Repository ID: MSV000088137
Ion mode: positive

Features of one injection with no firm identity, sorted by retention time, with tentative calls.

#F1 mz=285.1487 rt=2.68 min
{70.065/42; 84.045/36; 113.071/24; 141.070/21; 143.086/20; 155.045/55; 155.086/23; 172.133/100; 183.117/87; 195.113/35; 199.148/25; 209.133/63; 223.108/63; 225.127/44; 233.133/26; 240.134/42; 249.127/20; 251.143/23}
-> Losses from the precursor: 2 H2O to 249.127, C2H4O2 to 225.127, C3H2O3 to 199.148. Small ions: 155.086 C12H11+, 143.086 C11H11+, 141.070 C11H9+, 113.071 C5H9N2O+, 84.045 C4H6NO+, 70.065 C4H8N+.

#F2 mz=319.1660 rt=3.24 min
{95.049/6 = C6H7O+; 95.086/6 = C7H11+; 97.065/7 = C6H9O+; 101.060/9 = C5H9O2+; 124.076/7 = C7H10NO+; 126.092/8 = C7H12NO+; 134.097/6 = C9H12N+; 148.076/92 = C9H10NO+; 149.079/8; 166.086/100 = C9H12NO2+; 167.090/11; 194.082/47 = C10H12NO3+; 194.118/47 = C11H16NO2+; 195.122/6; 223.133/6 = C13H19O3+ (loss of C4H4N2O); 231.138/6 = C15H19O2+ (loss of C2H4N2O2); 273.160/32 = C16H21N2O2+ (loss of CH2O2); 301.155/14 = C17H21N2O3+ (loss of H2O)}
-> C17H23N2O4+; most likely C17H22N2O4 as [M+H]+. No structure assigned.

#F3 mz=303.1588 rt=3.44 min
{124.076/6; 159.081/8 = C11H11O+; 171.081/33 = C12H11O+; 180.102/90; 197.097/14 = C14H13O+; 199.112/100 = C14H15O+; 200.115/17; 221.133/9 = C17H17+ (loss of CH6O4); 223.112/11 = C16H15O+ (loss of C2H8O3); 225.127/75 = C16H17O+ (loss of C2H6O3); 226.131/12; 239.143/8 = C17H19O+ (loss of CH2O2 + H2O); 243.138/7 = C16H19O2+ (loss of C2H4O2); 249.127/78 = C18H17O+ (loss of 3 H2O); 250.131/16; 267.138/48 = C18H19O2+ (loss of 2 H2O); 268.141/9; 285.148/13 = C18H21O3+ (loss of H2O)}
-> Best ion formula, uncertain: C18H23O4+. This ion alone may not settle the call.

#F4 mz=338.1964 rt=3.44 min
{109.065/16 = C7H9O+; 126.092/25; 159.080/82 = C11H11O+; 171.081/27 = C12H11O+; 173.096/34 = C12H13O+; 199.112/100; 200.115/19; 215.143/16 = C15H19O+; 225.127/95 = C16H17O+; 226.131/19; 243.138/23 = C16H19O2+ (loss of C2H9NO3); 249.127/79 = C18H17O+ (loss of H11NO4); 250.131/16; 267.138/83 = C18H19O2+ (loss of H9NO3); 268.141/20; 285.149/66 = C18H21O3+ (loss of 2 H2O + NH3); 286.152/19; 303.159/23 = C18H23O4+ (loss of H2O + NH3)}
-> Best ion formula, uncertain: C18H28NO5+.

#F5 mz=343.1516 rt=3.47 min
{59.050/57 = C3H7O+; 81.070/16 = C6H9+; 93.070/15 = C7H9+; 95.086/19 = C7H11+; 99.044/20 = C5H7O2+; 107.086/16 = C8H11+; 109.065/14 = C7H9O+; 119.086/13 = C9H11+; 121.101/13 = C9H13+; 123.081/21 = C8H11O+; 125.096/18 = C8H13O+; 135.081/13 = C9H11O+; 143.107/19 = C8H15O2+; 149.096/14 = C10H13O+; 291.159/18 = C17H23O4+ (loss of CHNaO); 291.195/19; 309.169/27; 343.151/100 = C18H24NaO5+ (precursor)}
-> C18H24NaO5+; most likely C18H24O5 as [M+Na]+. No structure assigned. This ion alone may not settle the call.

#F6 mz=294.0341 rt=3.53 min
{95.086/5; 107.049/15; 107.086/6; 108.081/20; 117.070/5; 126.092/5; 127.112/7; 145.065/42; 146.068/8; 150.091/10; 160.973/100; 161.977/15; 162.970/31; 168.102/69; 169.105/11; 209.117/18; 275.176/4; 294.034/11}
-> Not annotated.

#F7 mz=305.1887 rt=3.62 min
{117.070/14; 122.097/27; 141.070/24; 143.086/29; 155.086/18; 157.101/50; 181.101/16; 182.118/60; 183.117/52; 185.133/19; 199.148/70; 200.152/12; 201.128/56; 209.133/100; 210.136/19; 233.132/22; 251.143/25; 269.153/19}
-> Small ions: 157.101 C12H13+, 155.086 C12H11+, 143.086 C11H11+, 141.070 C11H9+, 117.070 C9H9+.

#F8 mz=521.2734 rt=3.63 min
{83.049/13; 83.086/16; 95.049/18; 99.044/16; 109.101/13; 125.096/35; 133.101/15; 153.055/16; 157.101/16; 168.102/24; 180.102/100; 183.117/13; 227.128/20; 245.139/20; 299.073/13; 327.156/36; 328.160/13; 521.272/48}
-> Small ions: 157.101 C12H13+, 153.055 C8H9O3+, 133.101 C10H13+, 125.096 C8H13O+, 109.101 C8H13+, 99.044 C5H7O2+, 95.049 C6H7O+, 83.086 C6H11+, 83.049 C5H7O+.

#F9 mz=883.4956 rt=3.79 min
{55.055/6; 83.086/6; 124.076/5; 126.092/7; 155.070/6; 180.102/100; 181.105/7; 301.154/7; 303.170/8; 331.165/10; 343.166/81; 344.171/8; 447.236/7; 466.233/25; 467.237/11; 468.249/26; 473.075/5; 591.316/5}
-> Small ions: 155.070 C8H11O3+, 126.092 C7H12NO+, 124.076 C7H10NO+, 83.086 C6H11+, 55.055 C4H7+.

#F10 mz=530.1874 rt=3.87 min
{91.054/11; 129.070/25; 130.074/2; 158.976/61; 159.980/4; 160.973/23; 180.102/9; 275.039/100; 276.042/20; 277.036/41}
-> Small ions: 129.070 C10H9+, 91.054 C7H7+.

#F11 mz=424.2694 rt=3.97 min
{85.065/7 = C5H9O+; 143.086/14 = C11H11+; 155.086/22 = C12H11+; 157.101/37 = C12H13+; 159.117/12 = C12H15+; 181.101/10 = C14H13+; 183.117/100 = C14H15+; 184.120/17; 185.133/12 = C14H17+; 207.117/9 = C16H15+; 209.133/62 = C16H17+; 210.136/13; 223.148/8 = C17H19+; 227.143/16 = C16H19O+; 233.132/31 = C18H17+; 234.136/7; 251.143/21; 269.154/10}
-> Tentatively pravastatin lactone, CCC(C)C(=O)OC1CC(O)C=C2C=CC(C)C(CCC3CC(O)CC(=O)O3)C21 or a related isomer (C23H34O6, [M+NH4]+).
Candidates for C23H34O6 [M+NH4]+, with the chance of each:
  pravastatin lactone, CCC(C)C(=O)OC1CC(O)C=C2C=CC(C)C(CCC3CC(O)CC(=O)O3)C21, p=11%
  CC(C)CC(=O)OC1CC(O)C=C2C=CC(C)C(CCC3CC(O)CC(=O)O3)C21, p=6%
  CCC(C)C(=O)OC1CC(O)C=C2C=CC(C)C(CCC(O)CC=CC(=O)O)C21, p=3%
  CCC(C)C(=O)OC1CC=CC2=CC(O)C(C)C(CCC3CC(O)CC(=O)O3)C21, p=3%
  none of these, p=77%

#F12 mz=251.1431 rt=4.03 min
{59.050/12 = C3H7O+; 71.086/8 = C5H11+; 81.070/11 = C6H9+; 87.044/38; 93.070/9 = C7H9+; 95.086/12 = C7H11+; 105.034/18 = C7H5O+; 107.086/13 = C8H11+; 109.065/8 = C7H9O+; 109.101/11 = C8H13+; 123.081/10 = C8H11O+; 133.101/8 = C10H13+; 149.060/100; 207.117/13 = C16H15+ (loss of C2H4O); 209.096/8 = C15H13O+ (loss of C3H6); 209.133/13 = C16H17+ (loss of C2H2O); 233.132/38 = C18H17+ (loss of H2O); 251.143/35 = C18H19O+ (precursor)}
-> Best ion formula, uncertain: C18H19O+.

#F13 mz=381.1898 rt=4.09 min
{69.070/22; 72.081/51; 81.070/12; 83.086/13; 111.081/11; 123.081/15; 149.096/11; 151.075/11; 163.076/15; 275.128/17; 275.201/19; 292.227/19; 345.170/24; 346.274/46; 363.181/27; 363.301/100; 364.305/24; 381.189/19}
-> Losses from the precursor: 2 H2O to 345.170. Small ions: 149.096 C10H13O+, 123.081 C8H11O+, 111.081 C7H11O+, 83.086 C6H11+, 81.070 C6H9+, 72.081 C4H10N+, 69.070 C5H9+.

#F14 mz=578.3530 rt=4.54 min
{55.055/25 = C4H7+; 59.050/25 = C3H7O+; 83.086/52 = C6H11+; 97.101/40 = C7H13+; 111.081/28 = C7H11O+; 125.096/84 = C8H13O+; 129.091/24 = C7H13O2+; 171.102/35 = C9H15O3+; 175.097/44 = C8H15O4+; 189.113/71 = C9H17O4+; 213.113/55 = C11H17O4+; 227.128/100 = C12H19O4+; 231.123/21 = C11H19O5+; 245.139/49 = C12H21O5+; 355.212/49 = C19H31O6+; 373.222/70 = C19H33O7+; 387.237/42 = C20H35O7+; 401.217/40 = C20H33O8+}
-> Best ion formula, uncertain: C28H52NO11+.

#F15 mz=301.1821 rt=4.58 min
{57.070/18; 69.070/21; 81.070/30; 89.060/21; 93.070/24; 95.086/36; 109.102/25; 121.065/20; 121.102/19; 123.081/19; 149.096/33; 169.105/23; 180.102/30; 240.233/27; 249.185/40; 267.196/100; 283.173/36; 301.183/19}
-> Formula candidates: C16H29O3S+ (score 0.74, explains 90%). Under C16H29O3S+: assigned ions: 283.173 C16H27O2S+, 267.196 C16H27O3+, 249.185 C16H25O2+, 169.105 C10H17S+, 149.096 C10H13O+, 123.081 C8H11O+, 121.102 C9H13+, 121.065 C8H9O+, 109.102 C8H13+, 95.086 C7H11+, 93.070 C7H9+, 81.070 C6H9+, 69.070 C5H9+, 57.070 C4H9+. Losses from the precursor: H2S to 267.196.

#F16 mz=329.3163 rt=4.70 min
{67.055/5 = C5H7+; 69.070/3; 81.070/5 = C6H9+; 83.086/4 = C6H11+; 95.086/5 = C7H11+; 97.101/3; 98.984/73; 109.101/4; 121.101/3; 125.096/4 = C8H13O+; 174.993/6; 176.990/4; 189.113/4; 268.263/100 = C17H34NO+ (loss of C2H7NO); 269.267/19; 277.216/8; 295.227/4; 329.316/12 = C19H41N2O2+ (precursor)}
-> Tentatively N,N-dimethyl-3-(tetradecanoylamino)propan-1-amine oxide, CCCCCCCCCCCCCC(=O)NCCC[N+](C)(C)[O-] or a related isomer (C19H40N2O2, [M+H]+). Likely class: Fatty Acyls.
Candidates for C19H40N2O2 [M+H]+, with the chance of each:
  N,N-dimethyl-3-(tetradecanoylamino)propan-1-amine oxide, CCCCCCCCCCCCCC(=O)NCCC[N+](C)(C)[O-], p=52%
  none of these, p=48%

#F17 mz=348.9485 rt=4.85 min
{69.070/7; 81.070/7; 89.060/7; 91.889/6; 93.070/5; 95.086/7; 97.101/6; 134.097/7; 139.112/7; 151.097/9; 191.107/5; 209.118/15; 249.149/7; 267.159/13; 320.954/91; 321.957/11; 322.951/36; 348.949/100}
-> Losses from the precursor: CO to 320.954. Small ions: 139.112 C9H15O+, 134.097 C9H12N+, 97.101 C7H13+, 95.086 C7H11+, 93.070 C7H9+, 89.060 C4H9O2+, 81.070 C6H9+, 69.070 C5H9+.

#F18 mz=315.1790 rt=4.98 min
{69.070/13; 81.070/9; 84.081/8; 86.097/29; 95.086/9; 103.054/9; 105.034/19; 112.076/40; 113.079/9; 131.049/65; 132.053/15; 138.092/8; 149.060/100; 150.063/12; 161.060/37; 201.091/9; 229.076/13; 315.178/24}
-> Small ions: 138.092 C8H12NO+, 112.076 C6H10NO+, 103.054 C8H7+, 95.086 C7H11+, 86.097 C5H12N+, 84.081 C5H10N+, 81.070 C6H9+, 69.070 C5H9+.

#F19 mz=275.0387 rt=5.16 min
{91.054/10 = C7H7+; 95.086/3; 129.070/16 = C10H9+; 158.976/100 = C7H5Cl2+; 159.980/7; 160.973/33; 275.039/10 = C16H13Cl2+ (precursor)}
-> Best ion formula, uncertain: C16H13Cl2+.

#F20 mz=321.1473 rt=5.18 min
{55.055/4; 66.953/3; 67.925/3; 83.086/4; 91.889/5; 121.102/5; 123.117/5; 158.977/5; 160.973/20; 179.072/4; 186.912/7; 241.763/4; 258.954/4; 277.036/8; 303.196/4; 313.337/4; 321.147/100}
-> Small ions: 123.117 C9H15+, 121.102 C9H13+, 83.086 C6H11+, 55.055 C4H7+.

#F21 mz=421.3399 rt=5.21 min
{69.070/3; 80.948/6; 81.070/4 = C6H9+; 90.977/4; 99.081/3; 126.053/81 = C4H9NNaO2+; 127.056/3; 216.031/2; 216.923/3; 221.940/2; 296.295/25 = C19H38NO+; 297.298/4; 318.277/43 = C19H37NNaO+; 319.280/13; 353.185/3; 363.334/54 = C21H44N2NaO+ (loss of C2H2O2); 364.338/11; 421.340/100 = C23H46N2NaO3+ (precursor)}
-> Likely pendecamaine, CCCCCCCCCCCCCCCC(=O)NCCC[N+](C)(C)CC(=O)[O-] or a close isomer (C23H46N2O3, [M+Na]+).
Candidates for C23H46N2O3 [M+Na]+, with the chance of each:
  pendecamaine, CCCCCCCCCCCCCCCC(=O)NCCC[N+](C)(C)CC(=O)[O-], p=75%
  none of these, p=25%

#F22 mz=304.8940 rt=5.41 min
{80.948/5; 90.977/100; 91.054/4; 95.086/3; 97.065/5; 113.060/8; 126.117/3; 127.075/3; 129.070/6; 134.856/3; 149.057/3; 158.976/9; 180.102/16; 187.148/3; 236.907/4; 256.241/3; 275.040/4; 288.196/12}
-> Small ions: 97.065 C6H9O+.

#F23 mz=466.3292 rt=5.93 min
{57.070/12 = C4H9+; 69.070/5 = C5H9+; 71.086/13 = C5H11+; 83.086/5 = C6H11+; 84.081/9 = C5H10N+; 85.101/9 = C6H13+; 89.060/94; 97.101/4 = C7H13+; 133.086/58; 155.011/6 = C3H8O5P+; 177.113/12; 283.175/33; 294.315/100 = C20H40N+; 295.319/19; 312.326/48 = C20H42NO+; 313.329/14; 448.319/10 = C23H47NO5P+ (loss of H2O); 466.330/11 = C23H49NO6P+ (precursor)}
-> A weak lead: LPE O-18:1, C23H48NO6P, [M+H]+.

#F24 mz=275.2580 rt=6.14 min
{57.070/80 = C4H9+; 58.074/6; 59.050/14 = C3H7O+; 69.070/3; 71.086/52 = C5H11+; 72.089/2; 85.101/40 = C6H13+; 89.060/100; 90.063/6; 91.889/4; 107.070/55 = C4H11O3+; 117.091/3; 157.050/4; 158.977/2; 160.974/4}
-> Likely 2-(2-dodecoxyethoxy)ethanol, CCCCCCCCCCCCOCCOCCO or a close isomer (C16H34O3, [M+H]+). Likely class: Organooxygen compounds.
Candidates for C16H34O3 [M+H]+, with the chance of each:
  2-(2-dodecoxyethoxy)ethanol, CCCCCCCCCCCCOCCOCCO, p=77%
  none of these, p=23%

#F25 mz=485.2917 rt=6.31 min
{57.070/11 = C4H9+; 64.978/6; 71.086/8 = C5H11+; 85.101/8 = C6H13+; 89.060/27; 90.063/8; 91.054/11 = C7H7+; 91.889/8; 105.070/9 = C8H9+; 127.076/4 = C7H11O2+; 133.101/100 = C10H13+; 134.089/4; 134.105/15; 149.096/9 = C10H13O+; 284.178/4; 285.181/5; 324.780/4; 392.363/4}
-> [M+H]+ of C29H40O6; best candidate, uncertain: CCCc1ccc(C2OC(C(O)CO)C3OC(c4ccc(CCC)cc4)OC(CCC)C3O2)cc1. Likely class: Benzene and substituted derivatives.
Candidates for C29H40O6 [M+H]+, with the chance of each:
  CCCc1ccc(C2OC(C(O)CO)C3OC(c4ccc(CCC)cc4)OC(CCC)C3O2)cc1, p=67%
  none of these, p=33%
